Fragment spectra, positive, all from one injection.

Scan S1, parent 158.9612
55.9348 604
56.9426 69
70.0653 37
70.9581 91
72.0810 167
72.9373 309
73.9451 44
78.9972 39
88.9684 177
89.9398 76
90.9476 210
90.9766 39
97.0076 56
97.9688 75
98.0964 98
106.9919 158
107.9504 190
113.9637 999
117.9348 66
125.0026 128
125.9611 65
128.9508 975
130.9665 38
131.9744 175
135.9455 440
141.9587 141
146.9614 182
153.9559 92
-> Reads as inorganic or metal-containing ion. Estimated probability 0.80. RT 0.1 min.

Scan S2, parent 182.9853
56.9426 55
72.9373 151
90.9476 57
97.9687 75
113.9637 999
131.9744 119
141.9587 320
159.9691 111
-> Reads as inorganic or metal-containing ion. Estimated probability 0.80. RT 0.1 min.

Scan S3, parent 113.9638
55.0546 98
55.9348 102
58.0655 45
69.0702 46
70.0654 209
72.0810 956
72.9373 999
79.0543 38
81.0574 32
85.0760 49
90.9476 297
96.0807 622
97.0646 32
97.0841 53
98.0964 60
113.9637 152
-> Likely iron adduct ion: FeC2H4NO+. A better scan would help confirm this. Estimated probability 0.95. RT 0.1 min.

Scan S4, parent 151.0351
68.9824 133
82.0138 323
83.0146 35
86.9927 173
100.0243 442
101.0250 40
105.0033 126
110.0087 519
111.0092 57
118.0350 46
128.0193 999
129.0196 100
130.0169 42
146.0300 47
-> Likely magnesium adduct ion: MgC5H7N2O2+. Estimated probability 0.79. RT 0.1 min.

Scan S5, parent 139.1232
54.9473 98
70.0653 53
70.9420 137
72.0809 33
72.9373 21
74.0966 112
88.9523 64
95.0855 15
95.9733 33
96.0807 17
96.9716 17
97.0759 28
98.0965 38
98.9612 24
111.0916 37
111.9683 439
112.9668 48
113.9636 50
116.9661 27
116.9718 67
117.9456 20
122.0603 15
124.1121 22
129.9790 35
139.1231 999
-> Ion formula probably C8H15N2+. This spectrum alone may not be enough to confirm it. RT 0.1 min.

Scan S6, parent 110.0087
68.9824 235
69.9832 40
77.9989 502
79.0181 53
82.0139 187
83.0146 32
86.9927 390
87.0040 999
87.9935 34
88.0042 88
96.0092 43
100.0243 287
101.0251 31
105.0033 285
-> Likely magnesium adduct ion: MgC3H4NO2+. Estimated probability 0.96. RT 0.1 min.

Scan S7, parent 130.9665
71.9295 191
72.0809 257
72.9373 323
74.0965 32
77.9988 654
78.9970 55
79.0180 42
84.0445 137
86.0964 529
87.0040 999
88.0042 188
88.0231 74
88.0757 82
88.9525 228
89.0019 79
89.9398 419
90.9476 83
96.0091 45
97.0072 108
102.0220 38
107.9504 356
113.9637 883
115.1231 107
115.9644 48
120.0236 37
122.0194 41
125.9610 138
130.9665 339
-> Likely iron adduct ion: FeC2H5NO2+. A better scan would help confirm this. Estimated probability 0.95. RT 0.1 min.

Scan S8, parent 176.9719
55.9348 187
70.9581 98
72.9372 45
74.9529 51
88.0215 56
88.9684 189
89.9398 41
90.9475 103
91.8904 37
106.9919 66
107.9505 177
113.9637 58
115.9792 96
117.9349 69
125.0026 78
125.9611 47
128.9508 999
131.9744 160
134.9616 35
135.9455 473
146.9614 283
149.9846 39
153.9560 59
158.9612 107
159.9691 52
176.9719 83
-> Reads as inorganic or metal-containing ion. Estimated probability 0.80. RT 0.1 min.

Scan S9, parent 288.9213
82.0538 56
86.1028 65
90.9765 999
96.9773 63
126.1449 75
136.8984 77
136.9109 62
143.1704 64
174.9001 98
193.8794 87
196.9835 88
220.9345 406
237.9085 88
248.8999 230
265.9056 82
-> Reads as inorganic or metal-containing ion. Estimated probability 0.80. RT 0.1 min.

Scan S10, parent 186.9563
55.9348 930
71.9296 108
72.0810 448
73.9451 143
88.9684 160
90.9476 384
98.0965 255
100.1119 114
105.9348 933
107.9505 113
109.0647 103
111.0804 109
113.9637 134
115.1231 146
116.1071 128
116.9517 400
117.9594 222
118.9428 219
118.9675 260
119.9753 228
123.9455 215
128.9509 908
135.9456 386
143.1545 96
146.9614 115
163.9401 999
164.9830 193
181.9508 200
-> Reads as inorganic or metal-containing ion. Estimated probability 0.80. RT 0.1 min.

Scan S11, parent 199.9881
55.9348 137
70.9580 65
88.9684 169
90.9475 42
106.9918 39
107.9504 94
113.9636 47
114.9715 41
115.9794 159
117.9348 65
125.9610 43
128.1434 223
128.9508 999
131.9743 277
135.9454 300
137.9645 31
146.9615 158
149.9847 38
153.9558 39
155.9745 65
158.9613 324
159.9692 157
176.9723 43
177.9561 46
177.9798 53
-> Reads as inorganic or metal-containing ion. Estimated probability 0.80. RT 0.1 min.

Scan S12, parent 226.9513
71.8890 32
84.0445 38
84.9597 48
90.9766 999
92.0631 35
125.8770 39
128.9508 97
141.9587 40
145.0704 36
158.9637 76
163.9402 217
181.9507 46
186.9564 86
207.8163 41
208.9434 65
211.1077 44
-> Reads as inorganic or metal-containing ion. Estimated probability 0.80. RT 0.2 min.

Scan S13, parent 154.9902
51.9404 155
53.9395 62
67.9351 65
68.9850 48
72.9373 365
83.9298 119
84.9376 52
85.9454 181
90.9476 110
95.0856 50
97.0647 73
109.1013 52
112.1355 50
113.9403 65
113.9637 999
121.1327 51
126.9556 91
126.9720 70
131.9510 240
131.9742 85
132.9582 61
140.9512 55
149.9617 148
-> Reads as inorganic or metal-containing ion. Estimated probability 0.80. RT 0.2 min.

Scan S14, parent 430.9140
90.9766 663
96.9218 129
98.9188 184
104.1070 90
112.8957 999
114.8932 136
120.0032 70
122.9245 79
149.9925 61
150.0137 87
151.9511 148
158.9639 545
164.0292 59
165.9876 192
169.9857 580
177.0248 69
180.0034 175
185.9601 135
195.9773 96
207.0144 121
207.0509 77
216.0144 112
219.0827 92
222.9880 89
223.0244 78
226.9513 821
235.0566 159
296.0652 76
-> Reads as inorganic or metal-containing ion. A better scan would help confirm this. Estimated probability 0.60. RT 0.2 min.

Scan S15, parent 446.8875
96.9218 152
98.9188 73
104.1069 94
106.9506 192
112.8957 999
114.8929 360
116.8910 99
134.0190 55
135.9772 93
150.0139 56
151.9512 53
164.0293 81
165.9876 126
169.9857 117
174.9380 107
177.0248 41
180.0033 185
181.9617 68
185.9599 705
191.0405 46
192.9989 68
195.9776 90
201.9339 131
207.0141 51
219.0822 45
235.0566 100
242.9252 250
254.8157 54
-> Reads as inorganic or metal-containing ion. Estimated probability 0.80. RT 0.2 min.

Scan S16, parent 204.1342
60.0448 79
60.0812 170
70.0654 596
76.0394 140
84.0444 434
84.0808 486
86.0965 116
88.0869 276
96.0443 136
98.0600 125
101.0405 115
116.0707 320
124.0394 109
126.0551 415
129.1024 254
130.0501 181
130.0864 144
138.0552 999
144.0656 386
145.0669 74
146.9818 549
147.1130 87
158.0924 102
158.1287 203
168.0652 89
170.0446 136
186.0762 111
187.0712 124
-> Neutral losses: CH2O2 to 158.1287, C2H6O to 158.0924, C2H5NO2 to 129.1024. By mass alone: 158.1287 C7H16N3O+, 158.0924 C6H12N3O2+, 147.1130 C6H15N2O2+, 144.0656 C6H10NO3+, 130.0864 C6H12NO2+, 130.0501 C5H8NO3+, 129.1024 C6H13N2O+, 116.0707 C5H10NO2+, 98.0600 C5H8NO+, 96.0443 C5H6NO+, 88.0869 C3H10N3+, 86.0965 C5H12N+, 84.0808 C5H10N+, 84.0444 C4H6NO+, 76.0394 C2H6NO2+, 70.0654 C4H8N+, 60.0812 C3H10N+, 60.0448 C2H6NO+. Commonly read as 84.0808 (lysine or pipecolate immonium), 84.0444 (glutamate or glutamine fragment), 70.0654 (proline immonium), though other structures fit. RT 0.2 min.

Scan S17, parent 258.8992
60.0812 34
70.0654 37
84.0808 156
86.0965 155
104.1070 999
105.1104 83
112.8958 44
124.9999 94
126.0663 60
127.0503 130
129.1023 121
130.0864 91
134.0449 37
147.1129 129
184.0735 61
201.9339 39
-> No confident match or formula. RT 0.2 min.

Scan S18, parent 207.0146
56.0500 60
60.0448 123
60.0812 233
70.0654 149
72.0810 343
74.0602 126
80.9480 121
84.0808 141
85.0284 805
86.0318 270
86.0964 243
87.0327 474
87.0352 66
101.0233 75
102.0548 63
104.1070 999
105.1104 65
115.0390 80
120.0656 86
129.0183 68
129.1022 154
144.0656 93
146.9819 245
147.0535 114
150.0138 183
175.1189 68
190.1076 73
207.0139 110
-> By mass alone: 129.0183 C5H5O4+, 102.0548 C4H8NO2+, 101.0233 C4H5O3+, 85.0284 C4H5O2+. Commonly read as 85.0284 (the acylcarnitine marker), though other structures fit. RT 0.3 min.

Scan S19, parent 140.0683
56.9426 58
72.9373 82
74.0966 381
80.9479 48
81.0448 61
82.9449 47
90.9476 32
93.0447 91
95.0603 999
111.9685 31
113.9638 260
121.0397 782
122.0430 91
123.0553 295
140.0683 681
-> Composition C5H11NNaO2+; not identified further. This ion alone may not settle the call. Some main peaks are unassigned, so the spectrum may be mixed. RT 0.3 min.

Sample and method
Source: Mus sp.
Acquired on: Q Exactive
Preparation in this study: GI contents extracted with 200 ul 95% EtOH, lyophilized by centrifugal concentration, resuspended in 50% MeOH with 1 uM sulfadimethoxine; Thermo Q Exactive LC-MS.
Material: small intestine lumen contents
Dataset: Mice GI lumen contents
Repository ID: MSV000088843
